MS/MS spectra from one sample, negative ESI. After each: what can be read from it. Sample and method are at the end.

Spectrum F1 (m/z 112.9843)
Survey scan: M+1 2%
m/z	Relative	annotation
112.9848	39	C2F3O2- (precursor)
108.0867	20
92.9938	27
80.9584	29
69.9976	20
68.9942	1000	CF3- loss of CO2
65.9596	19
Interpretation: C2F3O2-; most likely C2HF3O2 as [M-H]-. No structure assigned. Likely class: Carboxylic acids and derivatives. (p = 0.81). Eluted at 893 s. Collision energy 30.
Possible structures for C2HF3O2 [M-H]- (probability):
- Trifluoroacetic acid, O=C(O)C(F)(F)F 30%
- 2,2-difluoro-2-hydroxyacetyl fluoride, O=C(F)C(O)(F)F 4%
- something else 66%

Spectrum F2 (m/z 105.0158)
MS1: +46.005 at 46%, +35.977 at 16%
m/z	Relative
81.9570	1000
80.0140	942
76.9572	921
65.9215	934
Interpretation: Reads as inorganic or metal-containing ion. (p = 0.65). Eluted at 896 s. Collision energy 30.

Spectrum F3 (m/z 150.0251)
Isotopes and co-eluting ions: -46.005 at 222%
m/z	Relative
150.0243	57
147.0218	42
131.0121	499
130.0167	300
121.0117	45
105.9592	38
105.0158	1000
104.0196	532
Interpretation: Mass differences fit HF to 130.0167, CH2O2 to 104.0196. No formula scored well. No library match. Eluted at 915 s. Collision energy 30.

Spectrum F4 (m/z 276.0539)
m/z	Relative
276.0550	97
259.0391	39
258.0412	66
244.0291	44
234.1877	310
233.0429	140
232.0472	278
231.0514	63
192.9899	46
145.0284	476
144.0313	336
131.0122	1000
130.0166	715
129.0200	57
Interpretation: Candidate ion formulas, none certain: C13H11ClN3O2- (score 0.28, explains 53%). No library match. Eluted at 925 s. Collision energy 30.

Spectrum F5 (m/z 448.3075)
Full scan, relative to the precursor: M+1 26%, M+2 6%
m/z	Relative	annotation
448.3044	1000	C26H42NO5- (precursor)
428.9828	16
408.9872	14
388.9861	17
368.9807	13
157.1216	9	C9H17O2-
114.8869	8
74.0234	137	C2H4NO2-
62.9362	8
54.0213	7
Interpretation: Tentatively Glycoursodeoxycholic acid, CC(CCC(=O)NCC(=O)O)C1CCC2C3C(O)CC4CC(O)CCC4(C)C3CCC12C or a related isomer (C26H43NO5, [M-H]-). Likely class: Steroids and steroid derivatives. (p = 0.63). Eluted at 929 s. Collision energy 30.
Possible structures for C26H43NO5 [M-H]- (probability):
- glycodeoxycholic acid, CC(CCC(=O)NCC(=O)O)C1CCC2C3CCC4CC(O)CCC4(C)C3CC(O)C12C 16%
- Glycoursodeoxycholic acid, CC(CCC(=O)NCC(=O)O)C1CCC2C3C(O)CC4CC(O)CCC4(C)C3CCC12C 12%
- Glycohyodeoxycholic acid, CC(CCC(=O)NCC(=O)O)C1CCC2C3CC(O)C4CC(O)CCC4(C)C3CCC12C 9%
- CC(CCC(=O)O)C1CCC2C3C(O)CC4CC(OC(=O)CN)CCC4(C)C3CCC12C 4%
- something else 59%

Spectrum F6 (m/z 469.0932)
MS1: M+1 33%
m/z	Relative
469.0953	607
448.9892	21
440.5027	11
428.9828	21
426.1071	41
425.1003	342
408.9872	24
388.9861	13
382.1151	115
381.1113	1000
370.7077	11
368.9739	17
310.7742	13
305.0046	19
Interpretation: Mass differences fit CO2 to 425.1003. Candidate ion formulas, none certain: C23H16F3N4O2S- (score 0.22, explains 63%). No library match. Eluted at 934 s. Collision energy 30.

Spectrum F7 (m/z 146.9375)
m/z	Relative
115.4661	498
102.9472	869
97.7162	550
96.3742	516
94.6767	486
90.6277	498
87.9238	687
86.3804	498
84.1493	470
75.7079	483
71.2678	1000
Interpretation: Probably not a sample metabolite as such: iron adduct ion, FeC2H3O4-. (p = 0.96). Eluted at 963 s. Collision energy 30.

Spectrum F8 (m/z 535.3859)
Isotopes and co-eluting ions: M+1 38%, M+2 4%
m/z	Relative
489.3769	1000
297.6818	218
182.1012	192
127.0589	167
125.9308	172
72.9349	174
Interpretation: Mass differences fit CH2O2 to 489.3769. Candidate ion formulas, none certain: C29H51N4O5- (score 0.12, explains 46%). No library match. Eluted at 975 s. Collision energy 30.

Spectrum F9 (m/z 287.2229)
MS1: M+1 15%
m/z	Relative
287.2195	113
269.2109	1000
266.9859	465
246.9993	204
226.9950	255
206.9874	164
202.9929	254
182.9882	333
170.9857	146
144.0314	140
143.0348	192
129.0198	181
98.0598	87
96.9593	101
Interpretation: The ion is C16H31O4-. Eluted at 975 s. Collision energy 30.

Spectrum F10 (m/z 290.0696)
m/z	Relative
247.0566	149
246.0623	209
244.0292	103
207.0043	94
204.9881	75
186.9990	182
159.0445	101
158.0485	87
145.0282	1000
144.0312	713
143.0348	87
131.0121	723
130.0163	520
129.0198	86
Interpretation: Candidate ion formulas, none certain: C14H13ClN3O2- (score 0.67, explains 55%). If right, neutral C14H14ClN3O2, [M-H]-. Under C14H13ClN3O2-: main product ions: 159.0445 C10H7O2-, 158.0485 C6H9ClN3-, 145.0282 C9H5O2-, 144.0312 C5H7ClN3-, 130.0163 C4H5ClN3-. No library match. Eluted at 977 s. Collision energy 30.

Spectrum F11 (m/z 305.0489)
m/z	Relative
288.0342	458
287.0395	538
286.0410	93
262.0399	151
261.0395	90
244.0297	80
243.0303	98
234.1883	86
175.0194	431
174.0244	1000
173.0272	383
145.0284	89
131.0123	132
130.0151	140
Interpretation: Mass differences fit HNCO to 262.0399. No formula scored well. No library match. Eluted at 980 s. Collision energy 30.

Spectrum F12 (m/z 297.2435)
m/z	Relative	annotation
279.2318	276	C18H31O2- loss of H2O
276.9883	180
183.1382	1000	C11H19O2- loss of C7H14O
183.0094	322
Interpretation: A weak lead: FA 18:1;O, C18H34O3, [M-H]-. (p = 0.59). Eluted at 993 s. Collision energy 30.

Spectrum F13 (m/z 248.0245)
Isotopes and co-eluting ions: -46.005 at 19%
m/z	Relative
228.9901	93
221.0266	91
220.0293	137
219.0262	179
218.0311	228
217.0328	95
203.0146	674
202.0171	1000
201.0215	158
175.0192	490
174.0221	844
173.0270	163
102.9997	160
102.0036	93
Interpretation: Mass differences fit CH2O2 to 202.0171, C2H2O3 to 174.0221. No formula scored well. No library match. Eluted at 994 s. Collision energy 30.

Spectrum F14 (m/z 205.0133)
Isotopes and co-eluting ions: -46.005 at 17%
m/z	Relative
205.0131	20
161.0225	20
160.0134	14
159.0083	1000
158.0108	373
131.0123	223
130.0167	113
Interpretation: Ion formula probably C10H5O5-. Another ion of the same compound would help confirm this. (p = 0.53). Eluted at 995 s. Collision energy 30.

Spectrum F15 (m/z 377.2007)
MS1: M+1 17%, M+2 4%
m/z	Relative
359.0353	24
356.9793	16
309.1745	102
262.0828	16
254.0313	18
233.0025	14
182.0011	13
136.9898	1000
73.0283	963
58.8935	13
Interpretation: Candidate ion formulas, none certain: C18H33O6S- (score 0.24, explains 62%). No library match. Eluted at 1005 s. Collision energy 30.

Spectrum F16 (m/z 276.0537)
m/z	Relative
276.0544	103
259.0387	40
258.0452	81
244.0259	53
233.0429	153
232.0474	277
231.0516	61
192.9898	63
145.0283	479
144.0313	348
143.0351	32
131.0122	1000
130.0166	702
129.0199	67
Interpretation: Candidate ion formulas, none certain: C13H11ClN3O2- (score 0.25, explains 55%). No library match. Eluted at 1050 s. Collision energy 30.

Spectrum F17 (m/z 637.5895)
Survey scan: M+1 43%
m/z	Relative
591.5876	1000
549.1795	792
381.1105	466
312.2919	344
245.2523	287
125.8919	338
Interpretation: Ion formula probably C39H77N2O4-. Much of the strong signal is not assigned to this ion. Eluted at 1050 s. Collision energy 30.

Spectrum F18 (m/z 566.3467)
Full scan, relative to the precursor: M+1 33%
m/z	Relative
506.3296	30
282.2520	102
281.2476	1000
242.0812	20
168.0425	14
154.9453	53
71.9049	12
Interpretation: The ion is C27H53NO9P-. Eluted at 1051 s. Collision energy 30.

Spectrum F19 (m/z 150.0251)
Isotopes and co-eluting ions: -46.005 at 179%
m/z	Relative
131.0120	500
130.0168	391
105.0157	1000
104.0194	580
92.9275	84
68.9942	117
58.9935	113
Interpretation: Mass differences fit HF to 130.0168, CH2O2 to 104.0194. No formula scored well. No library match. Eluted at 1055 s. Collision energy 30.

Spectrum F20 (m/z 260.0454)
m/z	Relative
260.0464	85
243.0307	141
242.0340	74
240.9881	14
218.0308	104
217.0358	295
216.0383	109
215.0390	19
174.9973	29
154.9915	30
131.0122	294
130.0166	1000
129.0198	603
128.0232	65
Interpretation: No formula scored well. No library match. Eluted at 1059 s. Collision energy 30.

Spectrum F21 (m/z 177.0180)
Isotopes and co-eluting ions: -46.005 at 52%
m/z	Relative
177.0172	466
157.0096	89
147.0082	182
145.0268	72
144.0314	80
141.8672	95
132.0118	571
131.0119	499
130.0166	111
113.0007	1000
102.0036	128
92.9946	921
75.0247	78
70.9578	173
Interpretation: Mass differences fit CH2O2 to 131.0119, CH2O2 + H2O to 113.0007. No formula scored well. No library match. Eluted at 1063 s. Collision energy 30.

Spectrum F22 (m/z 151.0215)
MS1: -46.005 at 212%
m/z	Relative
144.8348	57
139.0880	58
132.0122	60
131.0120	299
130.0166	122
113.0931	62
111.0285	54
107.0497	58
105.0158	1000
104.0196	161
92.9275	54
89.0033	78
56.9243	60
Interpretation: Mass differences fit CH2O2 to 105.0158. No formula scored well. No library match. Eluted at 1080 s. Collision energy 30.

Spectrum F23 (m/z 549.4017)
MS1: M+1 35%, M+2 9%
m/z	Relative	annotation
503.3914	1000	C29H51N4O3- loss of CH2O2
152.8739	123
75.0419	125
70.9697	132
Interpretation: Ion formula probably C30H53N4O5-. (p = 0.64). Eluted at 1092 s. Collision energy 30.

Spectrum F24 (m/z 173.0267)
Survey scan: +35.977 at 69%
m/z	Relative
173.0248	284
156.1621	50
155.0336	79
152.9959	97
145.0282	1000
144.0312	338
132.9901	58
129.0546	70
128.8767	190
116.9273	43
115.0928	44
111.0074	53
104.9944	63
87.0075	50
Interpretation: No formula scored well. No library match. Eluted at 1123 s. Collision energy 30.

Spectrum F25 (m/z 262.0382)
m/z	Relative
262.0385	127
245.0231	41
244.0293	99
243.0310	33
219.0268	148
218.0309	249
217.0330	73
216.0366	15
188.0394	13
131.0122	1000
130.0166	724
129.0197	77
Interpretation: Reads as metal adduct ion. (p = 0.60). Eluted at 1126 s. Collision energy 30.

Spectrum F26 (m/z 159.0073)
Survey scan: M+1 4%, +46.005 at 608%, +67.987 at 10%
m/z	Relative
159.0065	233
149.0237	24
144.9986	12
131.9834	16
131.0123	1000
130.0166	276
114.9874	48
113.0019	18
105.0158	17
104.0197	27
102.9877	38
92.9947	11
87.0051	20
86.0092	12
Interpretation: C9H3O3-; most likely C9H4O3 as [M-H]-. No structure assigned. (p = 0.83). Eluted at 1126 s. Collision energy 30.

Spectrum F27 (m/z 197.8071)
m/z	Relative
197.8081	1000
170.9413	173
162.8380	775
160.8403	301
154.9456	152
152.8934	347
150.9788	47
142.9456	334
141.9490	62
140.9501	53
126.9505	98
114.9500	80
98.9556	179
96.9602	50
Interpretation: Reads as inorganic or metal-containing ion. (p = 0.80). Eluted at 1191 s. Collision energy 30.

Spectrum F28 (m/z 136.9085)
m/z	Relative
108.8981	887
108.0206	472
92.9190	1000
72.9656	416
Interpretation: Reads as inorganic or metal-containing ion. (p = 0.80). Eluted at 1193 s. Collision energy 30.

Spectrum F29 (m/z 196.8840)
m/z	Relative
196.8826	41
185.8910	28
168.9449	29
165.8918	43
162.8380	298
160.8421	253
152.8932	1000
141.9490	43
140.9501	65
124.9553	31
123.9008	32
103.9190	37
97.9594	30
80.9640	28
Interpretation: Reads as inorganic or metal-containing ion. (p = 0.80). Eluted at 1195 s. Collision energy 30.

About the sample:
Species: Homo sapiens
Mass spectrometer: Agilent 6545 QTOF
Preparation in this study: Cells washed with PBS, extracted with ice-cold 80% methanol by freeze-thaw cycles, lyophilized; reversed-phase C18 LC with Agilent 6545 QTOF, m/z 100-1200, DDA MS/MS.
Extract: 80% methanol
Strain: MDA-MB-231
Genotype: KDM2B knockdown (shKDM2B)
Material: breast cancer cells
Sample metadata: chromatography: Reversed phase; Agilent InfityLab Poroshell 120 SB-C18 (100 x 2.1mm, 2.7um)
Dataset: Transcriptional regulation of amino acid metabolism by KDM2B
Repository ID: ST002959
